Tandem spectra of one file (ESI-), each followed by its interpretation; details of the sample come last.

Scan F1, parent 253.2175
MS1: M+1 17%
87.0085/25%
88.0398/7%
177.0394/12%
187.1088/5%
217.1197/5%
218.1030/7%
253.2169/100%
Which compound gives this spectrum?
Ion formula probably C16H29O2-. It comes off at 182 s. CE 35.

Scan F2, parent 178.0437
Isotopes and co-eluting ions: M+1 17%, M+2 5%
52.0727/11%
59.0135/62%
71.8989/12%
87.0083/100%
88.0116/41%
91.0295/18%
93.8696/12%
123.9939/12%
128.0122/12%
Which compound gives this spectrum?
[M-H]- of C6H10O6; best candidate, uncertain: 2-keto-3-deoxy-d-gluconic acid, O=C(O)C(=O)CC(O)C(O)CO. What was isolated is the M+1 isotope of that ion. Confidence 0.62. It comes off at 185 s. CE 35.

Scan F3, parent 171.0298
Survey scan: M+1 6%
67.0933/7%
67.9963/8%
83.0499/100% [C5H7O- loss of C2O4]
127.0394/30% [C6H7O3- loss of CO2]
Best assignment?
Ion C7H7O5-, likely [M-H]- of C7H8O5; structure open. Confidence 0.80. It comes off at 186 s. CE 35.
Ranked candidates for C7H8O5 [M-H]-: 2-oxohept-4-enedioate, O=C(O)CC=CCC(=O)C(=O)O, p=0.08 | CC1(C(=O)O)CC(=O)OC(=O)C1 (in silico), p=0.05 | something else, p=0.87

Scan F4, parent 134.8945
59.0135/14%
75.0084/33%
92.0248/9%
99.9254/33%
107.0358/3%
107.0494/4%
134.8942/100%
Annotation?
No formula scored well. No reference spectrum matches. It comes off at 183 s. CE 35.

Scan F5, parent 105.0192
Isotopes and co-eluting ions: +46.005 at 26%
57.9332/3%
59.0135/100% [C2H3O2- loss of CH2O2]
75.0083/4% [C2H3O3- loss of CH2O]
93.0259/3%
99.0710/3%
105.0189/6% [C3H5O4- precursor]
Best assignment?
Ion formula probably C3H5O4-. Confidence 0.85. It comes off at 185 s. CE 35.

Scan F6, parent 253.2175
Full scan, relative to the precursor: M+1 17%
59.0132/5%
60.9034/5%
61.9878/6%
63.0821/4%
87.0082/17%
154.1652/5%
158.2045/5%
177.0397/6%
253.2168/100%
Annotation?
Ion formula probably C16H29O2-. It comes off at 186 s. CE 35.

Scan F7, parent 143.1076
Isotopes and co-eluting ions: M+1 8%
59.0135/100% [C2H3O2- loss of C6H12]
69.9651/3%
125.0251/3%
143.1073/92% [C8H15O2- precursor]
What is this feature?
Ion C8H15O2-, likely [M-H]- of C8H16O2; structure open. Confidence 0.75. It comes off at 182 s. CE 35.
Ranked candidates for C8H16O2 [M-H]-: Hexyl acetate, CCCCCCOC(C)=O, p=0.25 | something else, p=0.75

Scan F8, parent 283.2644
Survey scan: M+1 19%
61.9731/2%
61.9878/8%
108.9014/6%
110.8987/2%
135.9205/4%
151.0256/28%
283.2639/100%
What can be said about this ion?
Ion formula probably C18H35O2-. It comes off at 186 s. CE 35.

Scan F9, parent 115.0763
56.9874/20%
57.0721/22%
71.0135/100% [C3H3O2- loss of C3H8]
71.0499/21% [C4H7O- loss of C2H4O]
87.9324/18%
88.9708/20%
99.1096/22%
115.0758/70% [C6H11O2- precursor]
Annotation?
Ion formula probably C6H11O2-. A better scan would help confirm this. Confidence 0.88. The spectrum may be mixed. It comes off at 184 s. CE 35.

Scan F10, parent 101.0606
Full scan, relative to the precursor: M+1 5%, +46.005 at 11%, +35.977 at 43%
57.0341/20% [C3H5O- loss of C2H4O]
59.0135/100% [C2H3O2- loss of C3H6]
60.0167/22%
61.9967/12%
88.9707/14%
101.0603/40% [C5H9O2- precursor]
Best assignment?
Ion C5H9O2-, likely [M-H]- of C5H10O2; structure open. Confidence 0.79. It comes off at 187 s. CE 35.
Ranked candidates for C5H10O2 [M-H]-: isovalerate, CC(C)CC(=O)O, p=0.31 | Propyl acetate, CCCOC(C)=O, p=0.11 | Isopropyl acetate, CC(=O)OC(C)C, p=0.07 | Pivalic acid, CC(C)(C)C(=O)O, p=0.05 | Methyl isobutyrate, COC(=O)C(C)C, p=0.04 | something else, p=0.42

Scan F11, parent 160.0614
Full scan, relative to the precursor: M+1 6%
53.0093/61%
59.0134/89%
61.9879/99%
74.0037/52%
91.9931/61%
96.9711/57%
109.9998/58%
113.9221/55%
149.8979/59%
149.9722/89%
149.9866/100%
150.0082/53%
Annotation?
The ion is C6H10NO4-. A better scan would help confirm this. Much of the strong signal is not assigned to this ion. It comes off at 186 s. CE 35.

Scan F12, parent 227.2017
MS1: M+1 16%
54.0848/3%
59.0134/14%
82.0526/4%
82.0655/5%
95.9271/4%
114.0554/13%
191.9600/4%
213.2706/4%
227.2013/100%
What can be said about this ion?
Ion C14H27O2-, likely [M-H]- of C14H28O2; structure open. It comes off at 183 s. CE 35.

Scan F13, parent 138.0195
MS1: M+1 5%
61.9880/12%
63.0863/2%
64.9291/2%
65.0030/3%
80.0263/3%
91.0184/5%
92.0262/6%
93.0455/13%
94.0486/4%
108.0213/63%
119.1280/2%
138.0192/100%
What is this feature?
The ion is C6H4NO3-. It comes off at 183 s. CE 35.

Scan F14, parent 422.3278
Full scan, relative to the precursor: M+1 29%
51.9399/10%
59.0135/100% [C2H3O2-]
116.0715/15% [C5H10NO2-]
121.1434/11%
122.0634/9%
174.9956/10%
208.1579/9%
378.1653/13%
391.6972/10%
What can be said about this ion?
Ion formula probably C25H44NO4-. Confidence 0.53. It comes off at 181 s. CE 35.

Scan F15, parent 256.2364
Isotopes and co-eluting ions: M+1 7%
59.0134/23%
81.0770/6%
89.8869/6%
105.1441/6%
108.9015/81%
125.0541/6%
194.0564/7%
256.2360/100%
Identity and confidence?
The ion is C16H31O2-. What was isolated is the M+1 isotope of that ion. It comes off at 183 s. CE 35.

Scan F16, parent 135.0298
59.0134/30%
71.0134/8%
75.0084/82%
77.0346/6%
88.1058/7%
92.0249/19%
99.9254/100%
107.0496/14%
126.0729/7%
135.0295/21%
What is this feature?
Ion formula probably C4H7O5-. The spectrum may be mixed. It comes off at 185 s. CE 35.

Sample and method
Organism or sample type: Vibrio cholerae
Instrument: Thermo Fusion Orbitrap
Strain: N16961 background
Method: hilic neg
Material: bacterial cells
Sample: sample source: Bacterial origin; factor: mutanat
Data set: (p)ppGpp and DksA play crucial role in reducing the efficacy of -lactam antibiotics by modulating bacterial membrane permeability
